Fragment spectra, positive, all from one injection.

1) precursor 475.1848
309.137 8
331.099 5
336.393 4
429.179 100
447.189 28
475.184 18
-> Tentative composition C25H28N2NaO6+. This ion alone may not settle the call. Confidence 0.64. Retention 3.6 min.
Annotated peaks: 475.184 = C25H28N2NaO6+ precursor; 447.189 = C24H28N2NaO5+ (CO lost); 429.179 = C24H26N2NaO4+ (CH2O2 lost); 309.137 = C20H18N2Na+

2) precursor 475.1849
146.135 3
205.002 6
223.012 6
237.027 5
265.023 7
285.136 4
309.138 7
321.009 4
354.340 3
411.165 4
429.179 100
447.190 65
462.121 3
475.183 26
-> Tentative composition C25H28N2NaO6+. This ion alone may not settle the call. Confidence 0.62. Retention 3.6 min.
Annotated peaks: 475.183 = C25H28N2NaO6+ precursor; 447.190 = C24H28N2NaO5+ (CO lost); 429.179 = C24H26N2NaO4+ (CH2O2 lost); 285.136 = C18H18N2Na+; 237.027 = C11H6N2NaO3+

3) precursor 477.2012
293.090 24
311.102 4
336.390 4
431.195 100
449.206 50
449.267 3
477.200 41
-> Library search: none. Formula: undetermined. Mass differences fit CO to 449.206, CH2O2 to 431.195. Retention 3.7 min.

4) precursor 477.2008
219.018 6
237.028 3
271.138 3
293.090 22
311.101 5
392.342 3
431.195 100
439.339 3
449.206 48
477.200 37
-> Tentative composition C25H30N2NaO6+. This ion alone may not settle the call. Confidence 0.57. Retention 3.7 min.
Annotated peaks: 477.200 = C25H30N2NaO6+ precursor; 449.206 = C24H30N2NaO5+ (CO lost); 431.195 = C24H28N2NaO4+ (CH2O2 lost); 311.101 = C15H16N2NaO4+; 293.090 = C15H14N2NaO3+

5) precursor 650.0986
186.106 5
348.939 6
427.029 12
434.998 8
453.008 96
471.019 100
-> Tentative composition C27H24NO18+. Likely class: Tannins. Confidence 0.54. Retention 3.7 min.
Annotated peaks: 471.019 = C21H11O13+; 427.029 = C20H11O11+

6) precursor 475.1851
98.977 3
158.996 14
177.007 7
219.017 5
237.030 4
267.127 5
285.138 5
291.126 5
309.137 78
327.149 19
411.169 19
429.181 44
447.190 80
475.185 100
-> Tentative composition C25H28N2NaO6+. This ion alone may not settle the call. Confidence 0.68. Retention 3.8 min.
Annotated peaks: 475.185 = C25H28N2NaO6+ precursor; 447.190 = C24H28N2NaO5+ (CO lost); 429.181 = C24H26N2NaO4+ (CH2O2 lost); 411.169 = C24H24N2NaO3+ (CH2O2 + H2O lost); 309.137 = C20H18N2Na+

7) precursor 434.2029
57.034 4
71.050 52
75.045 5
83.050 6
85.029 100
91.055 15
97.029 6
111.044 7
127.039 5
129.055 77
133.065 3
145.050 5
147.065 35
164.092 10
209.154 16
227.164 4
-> [M+NH4]+ of C19H28O10; a weak lead is CC1OC(OC2C(OCc3ccccc3)OC(CO)C(O)C2O)C(O)C(O)C1O or something close to it. Likely class: Organooxygen compounds. Confidence 0.52. Retention 3.9 min.
Annotated peaks: 209.154 = C13H21O2+; 164.092 = C6H14NO4+; 147.065 = C6H11O4+; 145.050 = C6H9O4+; 129.055 = C6H9O3+; 127.039 = C6H7O3+; 111.044 = C6H7O2+; 97.029 = C5H5O2+; 91.055 = C7H7+; 85.029 = C4H5O2+; 83.050 = C5H7O+; 75.045 = C3H7O2+; 71.050 = C4H7O+; 57.034 = C3H5O+
Chance of each structure for C19H28O10 [M+NH4]+: hydrangeifolin I, CC1OC(OCC2OC(OCc3ccccc3)C(O)C(O)C2O)C(O)C(O)C1O: 0.15; CC1OC(OC2C(OCc3ccccc3)OC(CO)C(O)C2O)C(O)C(O)C1O: 0.12; something else: 0.73

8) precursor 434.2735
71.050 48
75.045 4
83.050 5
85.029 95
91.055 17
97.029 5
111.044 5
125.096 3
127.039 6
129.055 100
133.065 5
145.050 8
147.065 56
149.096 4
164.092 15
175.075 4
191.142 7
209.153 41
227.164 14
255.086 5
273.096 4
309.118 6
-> Ion C21H40NO8+, likely [M+NH4]+ of C21H36O8; structure open. A better scan would help confirm this. Confidence 0.72. Retention 3.9 min.
Annotated peaks: 227.164 = C13H23O3+; 209.153 = C13H21O2+; 191.142 = C13H19O+; 164.092 = C6H14NO4+; 149.096 = C10H13O+; 147.065 = C6H11O4+; 145.050 = C6H9O4+; 133.065 = C9H9O+; 129.055 = C6H9O3+; 127.039 = C6H7O3+; 111.044 = C6H7O2+; 97.029 = C5H5O2+; 91.055 = C7H7+; 85.029 = C4H5O2+; 83.050 = C5H7O+; 75.045 = C3H7O2+; 71.050 = C4H7O+

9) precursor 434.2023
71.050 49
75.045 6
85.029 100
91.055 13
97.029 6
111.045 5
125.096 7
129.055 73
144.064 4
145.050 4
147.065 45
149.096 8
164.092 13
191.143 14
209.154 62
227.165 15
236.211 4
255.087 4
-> [M+NH4]+ of C19H28O10; a weak lead is CC1OC(OC2C(OCc3ccccc3)OC(CO)C(O)C2O)C(O)C(O)C1O or something close to it. Confidence 0.52. Retention 3.9 min.
Annotated peaks: 255.087 = C12H15O6+; 227.165 = C13H23O3+; 209.154 = C13H21O2+; 191.143 = C13H19O+; 164.092 = C6H14NO4+; 149.096 = C10H13O+; 147.065 = C6H11O4+; 145.050 = C6H9O4+; 129.055 = C6H9O3+; 125.096 = C8H13O+; 111.045 = C6H7O2+; 97.029 = C5H5O2+; 91.055 = C7H7+; 85.029 = C4H5O2+; 75.045 = C3H7O2+; 71.050 = C4H7O+
Chance of each structure for C19H28O10 [M+NH4]+: hydrangeifolin I, CC1OC(OCC2OC(OCc3ccccc3)C(O)C(O)C2O)C(O)C(O)C1O: 0.15; CC1OC(OC2C(OCc3ccccc3)OC(CO)C(O)C2O)C(O)C(O)C1O: 0.12; something else: 0.73

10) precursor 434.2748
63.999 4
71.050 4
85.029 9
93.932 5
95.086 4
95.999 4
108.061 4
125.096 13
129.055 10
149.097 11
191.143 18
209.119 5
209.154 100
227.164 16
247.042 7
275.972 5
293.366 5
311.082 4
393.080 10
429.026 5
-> Ion C21H40NO8+, likely [M+NH4]+ of C21H36O8; structure open. Confidence 0.78. Retention 4.0 min.
Annotated peaks: 227.164 = C13H23O3+; 209.154 = C13H21O2+; 191.143 = C13H19O+; 149.097 = C10H13O+; 129.055 = C6H9O3+; 125.096 = C8H13O+; 95.086 = C7H11+; 85.029 = C4H5O2+; 71.050 = C4H7O+

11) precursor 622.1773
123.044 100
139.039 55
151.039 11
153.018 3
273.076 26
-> [M+NH4]+ of C28H28O15; a weak lead is O=C(OC1Cc2c(O)cc(O)cc2OC1c1ccc(O)c(O)c1)c1cc(O)c(O)c(OC2OC(CO)C(O)C(O)C2O)c1 or something close to it. Confidence 0.52. Retention 4.0 min.
Annotated peaks: 273.076 = C15H13O5+; 151.039 = C8H7O3+; 139.039 = C7H7O3+; 123.044 = C7H7O2+
Chance of each structure for C28H28O15 [M+NH4]+: O=C(OC1Cc2c(OC3OC(CO)C(O)C(O)C3O)cc(O)cc2OC1c1ccc(O)c(O)c1)c1cc(O)c(O)c(O)c1: 0.12; O=C(OC1Cc2c(O)cc(O)cc2OC1c1ccc(O)c(O)c1)c1cc(O)c(O)c(OC2OC(CO)C(O)C(O)C2O)c1: 0.06; O=C(OC1Cc2c(O)cc(O)cc2OC1c1ccc(O)c(OC2OC(CO)C(O)C(O)C2O)c1)c1cc(O)c(O)c(O)c1: 0.06; O=C(OC1Cc2c(O)cc(OC3OC(CO)C(O)C(O)C3O)cc2OC1c1ccc(O)c(O)c1)c1cc(O)c(O)c(O)c1 (in silico): 0.04; something else: 0.72

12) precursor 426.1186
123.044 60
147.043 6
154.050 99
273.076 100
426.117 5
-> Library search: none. Tentative formulas, best first: C22H20NO8+ (94% of fragment height). Under C22H20NO8+: main product ions: 273.076 C15H13O5+, 154.050 C7H8NO3+, 147.043 C9H7O2+, 123.044 C7H7O2+. Retention 4.1 min.

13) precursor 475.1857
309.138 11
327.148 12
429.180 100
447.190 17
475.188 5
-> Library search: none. Tentative formulas, best first: C27H27N2O6+ (100% of fragment height); C18H37O10P2+ (100% of fragment height). The first would be C27H26N2O6 as [M+H]+. Under C27H27N2O6+: peaks explained: 447.190 C26H27N2O5+, 429.180 C26H25N2O4+, 309.138 C22H17N2+. Mass differences fit CO to 447.190, CH2O2 to 429.180. Retention 4.1 min.

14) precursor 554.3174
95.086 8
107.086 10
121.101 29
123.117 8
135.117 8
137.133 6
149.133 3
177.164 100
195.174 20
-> [M+NH4]+ of C25H44O12; a weak lead is CC1=C(CCC(C)OC2OC(CO)C(O)C(O)C2O)C(C)(C)CC(OC2OC(CO)C(O)C(O)C2O)C1 or something close to it. Confidence 0.50. Retention 4.2 min.
Annotated peaks: 195.174 = C13H23O+; 177.164 = C13H21+; 137.133 = C10H17+; 135.117 = C10H15+; 123.117 = C9H15+; 121.101 = C9H13+; 107.086 = C8H11+; 95.086 = C7H11+

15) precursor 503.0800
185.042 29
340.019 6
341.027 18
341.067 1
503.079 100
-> [M+Na]+ of C21H20O13; a weak lead is Myricetin-3-O-galactoside, O=c1c(OC2OC(CO)C(O)C(O)C2O)c(-c2cc(O)c(O)c(O)c2)oc2cc(O)cc(O)c12 or something close to it. Confidence 0.65. Retention 4.2 min.
Annotated peaks: 503.079 = C21H20NaO13+ precursor; 341.027 = C15H10NaO8+; 340.019 = C15H9NaO8+•; 185.042 = C6H10NaO5+
Chance of each structure for C21H20O13 [M+Na]+: Myricetin-3-O-galactoside, O=c1c(OC2OC(CO)C(O)C(O)C2O)c(-c2cc(O)c(O)c(O)c2)oc2cc(O)cc(O)c12: 0.65; something else: 0.35

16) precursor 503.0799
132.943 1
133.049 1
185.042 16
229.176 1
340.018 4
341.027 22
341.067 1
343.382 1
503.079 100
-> [M+Na]+ of C21H20O13; a weak lead is Myricetin-3-O-galactoside, O=c1c(OC2OC(CO)C(O)C(O)C2O)c(-c2cc(O)c(O)c(O)c2)oc2cc(O)cc(O)c12 or something close to it. Confidence 0.65. Retention 4.3 min.
Annotated peaks: 503.079 = C21H20NaO13+ precursor; 341.067 = C18H13O7+; 341.027 = C15H10NaO8+; 340.018 = C15H9NaO8+•; 185.042 = C6H10NaO5+
Chance of each structure for C21H20O13 [M+Na]+: Myricetin-3-O-galactoside, O=c1c(OC2OC(CO)C(O)C(O)C2O)c(-c2cc(O)c(O)c(O)c2)oc2cc(O)cc(O)c12: 0.65; something else: 0.35

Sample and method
Organism or sample type: Operculicarya decaryi
Acquired on: Orbitrap Fusion
This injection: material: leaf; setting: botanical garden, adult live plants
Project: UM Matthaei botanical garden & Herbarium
Keywords: Plant peptides
Repository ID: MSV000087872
